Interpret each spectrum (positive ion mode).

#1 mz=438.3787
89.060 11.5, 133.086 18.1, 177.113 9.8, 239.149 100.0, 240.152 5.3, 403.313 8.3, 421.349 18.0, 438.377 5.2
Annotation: Tentative composition C23H52NO6+. The call may need more than this one scan. Observed at 564 s.
Candidates for C23H48O6 [M+NH4]+, with the chance of each: 0.15 2-[2-[2-[2-(2-tridecoxyethoxy)ethoxy]ethoxy]ethoxy]ethanol, CCCCCCCCCCCCCOCCOCCOCCOCCOCCO | 0.85 none of these
Annotated peaks: 438.377: C23H52NO6+ precursor | 239.149: C10H23O6+

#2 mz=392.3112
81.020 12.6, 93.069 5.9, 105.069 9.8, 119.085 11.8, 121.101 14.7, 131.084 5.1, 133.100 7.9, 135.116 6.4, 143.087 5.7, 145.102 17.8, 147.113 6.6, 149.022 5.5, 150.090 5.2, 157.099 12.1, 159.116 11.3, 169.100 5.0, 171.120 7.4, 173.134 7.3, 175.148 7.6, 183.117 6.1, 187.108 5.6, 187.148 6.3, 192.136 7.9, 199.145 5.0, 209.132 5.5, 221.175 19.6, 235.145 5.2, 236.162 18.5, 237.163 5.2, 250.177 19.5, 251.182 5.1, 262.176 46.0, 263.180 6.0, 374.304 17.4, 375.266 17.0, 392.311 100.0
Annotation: Tentative composition C22H43NNaO3+. This ion alone may not settle the call. Observed at 565 s.
Annotated peaks: 392.311: C22H43NNaO3+ precursor | 262.176: C14H25NNaO2+ | 250.177: C13H25NNaO2+ | 236.162: C12H23NNaO2+ | 187.148: C14H19+ | 175.148: C13H19+ | 159.116: C12H15+ | 150.090: C9H12NO+ | 145.102: C11H13+ | 119.085: C9H11+ | 105.069: C8H9+ | 93.069: C7H9+ | 81.020: C4H3NO+•

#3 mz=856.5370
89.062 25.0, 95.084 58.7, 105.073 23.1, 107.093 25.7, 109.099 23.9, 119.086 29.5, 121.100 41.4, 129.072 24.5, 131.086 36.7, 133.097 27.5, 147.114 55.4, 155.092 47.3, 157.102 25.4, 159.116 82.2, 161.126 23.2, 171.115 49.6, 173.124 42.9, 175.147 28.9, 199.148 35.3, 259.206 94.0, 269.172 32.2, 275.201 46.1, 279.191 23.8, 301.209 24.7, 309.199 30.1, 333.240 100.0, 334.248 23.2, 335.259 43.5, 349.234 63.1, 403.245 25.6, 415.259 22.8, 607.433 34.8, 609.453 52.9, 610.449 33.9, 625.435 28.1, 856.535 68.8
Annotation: Low-mass fragments fit 155.092 C6H11N4O+, 119.086 C9H11+. Observed at 567 s.

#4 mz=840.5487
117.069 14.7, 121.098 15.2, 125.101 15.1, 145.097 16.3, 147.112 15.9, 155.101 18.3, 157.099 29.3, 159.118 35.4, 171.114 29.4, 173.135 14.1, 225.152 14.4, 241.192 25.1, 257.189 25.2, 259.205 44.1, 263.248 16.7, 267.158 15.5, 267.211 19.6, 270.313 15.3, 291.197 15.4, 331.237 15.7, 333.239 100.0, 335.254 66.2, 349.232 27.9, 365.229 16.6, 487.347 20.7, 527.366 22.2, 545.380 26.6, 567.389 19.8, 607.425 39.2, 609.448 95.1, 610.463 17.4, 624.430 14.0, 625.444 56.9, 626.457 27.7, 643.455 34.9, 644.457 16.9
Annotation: Low-mass fragments fit 147.112 C6H15N2O2+, 145.097 C6H13N2O2+, 117.069 C9H9+. Observed at 562 s.

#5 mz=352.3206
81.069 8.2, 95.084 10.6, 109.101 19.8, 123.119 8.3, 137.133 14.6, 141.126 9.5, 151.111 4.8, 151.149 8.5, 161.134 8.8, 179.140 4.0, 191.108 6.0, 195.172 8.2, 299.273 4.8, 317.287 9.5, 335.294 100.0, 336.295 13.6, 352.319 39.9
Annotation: Composition C22H42NO2+; not identified further. This scan alone may not settle the call. Observed at 582 s.
Annotated peaks: 352.319: C22H42NO2+ precursor | 335.294: C22H39O2+ loss of NH3 | 299.273: C22H35+ loss of 2 H2O + NH3 | 151.111: C10H15O+ | 137.133: C10H17+ | 109.101: C8H13+ | 95.084: C7H11+ | 81.069: C6H9+

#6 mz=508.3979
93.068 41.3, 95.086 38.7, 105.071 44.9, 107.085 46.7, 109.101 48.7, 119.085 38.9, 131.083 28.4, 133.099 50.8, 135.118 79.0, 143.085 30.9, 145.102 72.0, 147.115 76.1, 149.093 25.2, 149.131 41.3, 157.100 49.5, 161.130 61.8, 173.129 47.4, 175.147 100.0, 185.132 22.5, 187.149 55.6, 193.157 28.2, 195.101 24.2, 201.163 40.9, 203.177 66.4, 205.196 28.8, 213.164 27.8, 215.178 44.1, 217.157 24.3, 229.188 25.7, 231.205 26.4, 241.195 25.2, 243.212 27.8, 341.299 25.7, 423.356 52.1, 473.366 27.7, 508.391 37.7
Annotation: Composition C30H54NO5+; not identified further. This scan alone may not settle the call. Observed at 550 s.

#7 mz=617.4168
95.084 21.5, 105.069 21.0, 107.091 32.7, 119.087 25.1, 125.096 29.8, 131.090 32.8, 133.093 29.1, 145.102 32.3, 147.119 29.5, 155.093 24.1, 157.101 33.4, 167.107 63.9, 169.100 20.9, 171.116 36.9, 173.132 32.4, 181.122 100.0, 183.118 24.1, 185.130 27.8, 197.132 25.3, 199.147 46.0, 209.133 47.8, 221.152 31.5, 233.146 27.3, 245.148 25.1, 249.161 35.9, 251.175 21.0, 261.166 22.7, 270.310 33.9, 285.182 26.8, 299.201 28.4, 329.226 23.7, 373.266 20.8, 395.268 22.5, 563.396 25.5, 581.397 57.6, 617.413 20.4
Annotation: Tentative composition C40H57O5+. This scan alone may not settle the call. Observed at 558 s.

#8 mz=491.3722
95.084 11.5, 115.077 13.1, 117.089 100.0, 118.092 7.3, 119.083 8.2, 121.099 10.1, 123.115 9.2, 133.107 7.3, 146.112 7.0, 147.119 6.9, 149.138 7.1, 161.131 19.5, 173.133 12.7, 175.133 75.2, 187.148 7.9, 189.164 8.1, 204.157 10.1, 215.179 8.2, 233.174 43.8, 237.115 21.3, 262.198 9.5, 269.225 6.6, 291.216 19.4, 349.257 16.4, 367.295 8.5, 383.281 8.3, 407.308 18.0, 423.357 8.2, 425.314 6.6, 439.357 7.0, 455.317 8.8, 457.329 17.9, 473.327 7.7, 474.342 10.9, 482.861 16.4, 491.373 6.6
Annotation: Tentative composition C30H51O5+. Some main peaks are unassigned, so the spectrum may be mixed. Observed at 550 s.

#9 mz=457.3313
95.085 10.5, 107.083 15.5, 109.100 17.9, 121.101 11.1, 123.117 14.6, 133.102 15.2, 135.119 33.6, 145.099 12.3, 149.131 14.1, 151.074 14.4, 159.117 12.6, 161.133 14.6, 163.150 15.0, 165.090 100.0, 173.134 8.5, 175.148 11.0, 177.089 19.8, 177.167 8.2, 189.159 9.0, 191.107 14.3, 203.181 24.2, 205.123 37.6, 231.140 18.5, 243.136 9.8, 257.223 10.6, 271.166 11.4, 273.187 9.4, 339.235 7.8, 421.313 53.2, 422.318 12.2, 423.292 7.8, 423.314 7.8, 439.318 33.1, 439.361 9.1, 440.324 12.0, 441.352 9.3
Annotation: Tentative composition C29H45O4+. This scan alone may not settle the call. Observed at 572 s.

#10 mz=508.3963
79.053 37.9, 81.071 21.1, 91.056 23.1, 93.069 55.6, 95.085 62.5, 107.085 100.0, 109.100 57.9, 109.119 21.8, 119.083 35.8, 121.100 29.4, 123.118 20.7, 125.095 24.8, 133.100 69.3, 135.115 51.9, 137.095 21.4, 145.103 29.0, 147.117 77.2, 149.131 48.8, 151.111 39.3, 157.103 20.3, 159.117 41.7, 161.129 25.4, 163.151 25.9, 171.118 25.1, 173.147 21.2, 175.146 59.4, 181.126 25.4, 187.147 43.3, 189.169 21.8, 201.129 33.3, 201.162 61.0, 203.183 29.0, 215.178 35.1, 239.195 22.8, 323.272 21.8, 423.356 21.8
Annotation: Low-mass fragments fit 147.117 C11H15+, 107.085 C8H11+, 95.085 C7H11+, 93.069 C7H9+, 79.053 C6H7+. Observed at 582 s.

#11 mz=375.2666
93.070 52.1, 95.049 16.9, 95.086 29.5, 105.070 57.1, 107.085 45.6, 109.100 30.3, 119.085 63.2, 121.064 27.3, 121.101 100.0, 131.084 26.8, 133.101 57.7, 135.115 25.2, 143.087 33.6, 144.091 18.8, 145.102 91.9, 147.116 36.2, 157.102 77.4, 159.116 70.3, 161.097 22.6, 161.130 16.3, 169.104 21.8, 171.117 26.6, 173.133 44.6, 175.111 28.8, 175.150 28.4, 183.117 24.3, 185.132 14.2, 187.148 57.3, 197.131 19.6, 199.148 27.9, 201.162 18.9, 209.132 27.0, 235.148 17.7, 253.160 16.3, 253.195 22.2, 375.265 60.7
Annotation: Low-mass fragments fit 171.117 C13H15+, 159.116 C12H15+, 147.116 C11H15+, 119.085 C9H11+, 107.085 C8H11+, 105.070 C8H9+, 95.086 C7H11+, 95.049 C6H7O+, 93.070 C7H9+. Observed at 567 s.

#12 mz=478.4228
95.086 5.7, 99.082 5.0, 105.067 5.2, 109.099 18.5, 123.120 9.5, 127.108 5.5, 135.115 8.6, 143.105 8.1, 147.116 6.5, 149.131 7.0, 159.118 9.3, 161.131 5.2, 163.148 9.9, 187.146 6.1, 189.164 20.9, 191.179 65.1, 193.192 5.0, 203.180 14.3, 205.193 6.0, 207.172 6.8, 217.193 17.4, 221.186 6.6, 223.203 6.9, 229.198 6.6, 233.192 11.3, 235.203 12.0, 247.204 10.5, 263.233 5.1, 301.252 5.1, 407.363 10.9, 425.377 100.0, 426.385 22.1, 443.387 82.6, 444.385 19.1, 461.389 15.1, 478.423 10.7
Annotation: Tentatively Cabraleadiol, CC(C)(O)C1CCC(C)(C2CCC3(C)C2CCC2C4(C)CCC(O)C(C)(C)C4CCC23C)O1 or a related isomer (C30H52O3, [M+NH4]+). Observed at 563 s.
Candidates for C30H52O3 [M+NH4]+, with the chance of each: 0.18 Cabraleadiol, CC(C)(O)C1CCC(C)(C2CCC3(C)C2CCC2C4(C)CCC(O)C(C)(C)C4CCC23C)O1 | 0.04 C=C(CCC(O)C(C)(C)O)C1CCC2(C)C1CCC1C3(C)CCC(O)C(C)(C)C3CCC12C | 0.03 Protopanaxadiol, CC(C)=CCCC(C)(O)C1CCC2(C)C1C(O)CC1C3(C)CCC(O)C(C)(C)C3CCC12C | 0.75 none of these
Annotated peaks: 478.423: C30H56NO3+ precursor | 443.387: C30H51O2+ loss of H2O + NH3 | 426.385: C30H50O+• | 425.377: C30H49O+ loss of 2 H2O + NH3 | 247.204: C17H27O+ | 203.180: C15H23+ | 191.179: C14H23+ | 189.164: C14H21+ | 163.148: C12H19+ | 147.116: C11H15+ | 143.105: C8H15O2+ | 95.086: C7H11+

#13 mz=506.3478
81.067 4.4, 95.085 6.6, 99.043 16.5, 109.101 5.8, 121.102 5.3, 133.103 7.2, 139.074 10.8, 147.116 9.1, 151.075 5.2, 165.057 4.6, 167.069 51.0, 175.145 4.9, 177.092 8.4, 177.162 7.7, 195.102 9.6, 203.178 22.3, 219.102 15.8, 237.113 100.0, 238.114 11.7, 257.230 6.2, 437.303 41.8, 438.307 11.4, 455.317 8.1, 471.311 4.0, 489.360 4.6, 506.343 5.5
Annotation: Tentative composition C29H48NO6+. Observed at 576 s.
Annotated peaks: 506.343: C29H48NO6+ precursor | 471.311: C29H43O5+ loss of H2O + NH3 | 237.113: C13H17O4+ | 219.102: C13H15O3+ | 195.102: C11H15O3+ | 177.162: C13H21+ | 167.069: C9H11O3+ | 151.075: C9H11O2+ | 147.116: C11H15+ | 109.101: C8H13+ | 99.043: C5H7O2+ | 95.085: C7H11+

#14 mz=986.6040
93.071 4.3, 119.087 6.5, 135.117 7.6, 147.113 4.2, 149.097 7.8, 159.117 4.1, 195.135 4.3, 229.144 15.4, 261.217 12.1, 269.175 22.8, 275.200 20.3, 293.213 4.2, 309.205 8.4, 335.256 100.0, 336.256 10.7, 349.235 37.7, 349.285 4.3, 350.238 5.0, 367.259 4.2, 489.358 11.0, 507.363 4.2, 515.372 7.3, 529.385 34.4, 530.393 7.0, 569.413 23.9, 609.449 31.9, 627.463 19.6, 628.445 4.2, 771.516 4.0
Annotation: Tentative composition C51H88NO17+. Observed at 572 s.

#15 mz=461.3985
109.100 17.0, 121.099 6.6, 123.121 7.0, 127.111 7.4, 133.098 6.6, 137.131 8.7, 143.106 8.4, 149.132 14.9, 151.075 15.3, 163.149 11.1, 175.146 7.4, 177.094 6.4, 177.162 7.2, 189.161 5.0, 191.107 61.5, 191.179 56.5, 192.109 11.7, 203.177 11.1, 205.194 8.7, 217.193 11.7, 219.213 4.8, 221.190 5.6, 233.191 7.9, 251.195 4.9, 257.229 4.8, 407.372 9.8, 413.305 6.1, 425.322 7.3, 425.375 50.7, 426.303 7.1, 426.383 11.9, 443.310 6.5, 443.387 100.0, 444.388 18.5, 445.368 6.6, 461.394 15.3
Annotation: Tentatively Protopanaxadiol, CC(C)=CCCC(C)(O)C1CCC2(C)C1C(O)CC1C3(C)CCC(O)C(C)(C)C3CCC12C (C30H52O3, [M+H]+). Observed at 568 s.
Candidates for C30H52O3 [M+H]+, with the chance of each: 0.57 Protopanaxadiol, CC(C)=CCCC(C)(O)C1CCC2(C)C1C(O)CC1C3(C)CCC(O)C(C)(C)C3CCC12C | 0.10 Panaxadiol, CC1(C)CCCC(C)(C2CCC3(C)C2C(O)CC2C4(C)CCC(O)C(C)(C)C4CCC23C)O1 | 0.07 CC1C2C3CCC4C5(C)CCC(O)C(C)(C)C5CCC4(C)C3(C)CCC2(CO)CCC1(C)O | 0.26 none of these
Annotated peaks: 461.394: C30H53O3+ precursor | 445.368: C29H49O3+ loss of CH4 | 443.387: C30H51O2+ loss of H2O | 426.383: C30H50O+• | 425.375: C30H49O+ loss of 2 H2O | 221.190: C15H25O+ | 205.194: C15H25+ | 191.179: C14H23+ | 191.107: C12H15O2+ | 163.149: C12H19+ | 151.075: C9H11O2+ | 143.106: C8H15O2+ | 127.111: C8H15O+

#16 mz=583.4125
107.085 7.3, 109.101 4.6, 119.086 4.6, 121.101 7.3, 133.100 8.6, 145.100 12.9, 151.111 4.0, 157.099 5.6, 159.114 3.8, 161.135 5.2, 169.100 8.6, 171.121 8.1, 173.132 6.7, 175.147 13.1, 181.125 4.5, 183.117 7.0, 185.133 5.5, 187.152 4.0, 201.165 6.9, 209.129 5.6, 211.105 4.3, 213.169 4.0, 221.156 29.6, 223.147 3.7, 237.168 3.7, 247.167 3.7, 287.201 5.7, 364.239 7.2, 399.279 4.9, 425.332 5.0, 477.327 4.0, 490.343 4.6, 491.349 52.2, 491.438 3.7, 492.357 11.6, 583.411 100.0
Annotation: Tentative composition C40H55O3+. This scan alone may not settle the call. Observed at 566 s.
Annotated peaks: 583.411: C40H55O3+ precursor | 492.357: C33H48O3+• | 491.349: C33H47O3+ loss of C7H8 | 364.239: C25H32O2+• | 287.201: C19H27O2+ | 223.147: C17H19+ | 183.117: C14H15+ | 173.132: C13H17+ | 169.100: C13H13+ | 151.111: C10H15O+ | 145.100: C11H13+ | 119.086: C9H11+ | 109.101: C8H13+ | 107.085: C8H11+

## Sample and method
Organism: Euphorbia hirta
Acquired on: Maxis II q-TOF
Preparation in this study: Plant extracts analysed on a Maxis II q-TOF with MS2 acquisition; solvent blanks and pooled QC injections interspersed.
Data set: Various plant parts
